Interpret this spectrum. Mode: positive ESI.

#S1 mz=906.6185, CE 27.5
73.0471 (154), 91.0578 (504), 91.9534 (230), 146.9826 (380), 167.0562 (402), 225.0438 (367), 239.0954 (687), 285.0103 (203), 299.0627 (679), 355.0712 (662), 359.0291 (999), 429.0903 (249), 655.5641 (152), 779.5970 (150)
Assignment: Reads as siloxane background ion. (p = 0.95) The spectrum may be mixed. Elutes at 933 s.

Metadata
Organism or sample type: Mus musculus
Instrument: Thermo Q Exactive Orbitrap
Medium: linoleic acid-enriched diet
Material: blood plasma
Treatment: vehicle
Sample: chromatography: Reversed phase; Thermo Acclaim C30 (150 x 2.1mm,3um); sample source: Plasma; diet: LA
Dataset: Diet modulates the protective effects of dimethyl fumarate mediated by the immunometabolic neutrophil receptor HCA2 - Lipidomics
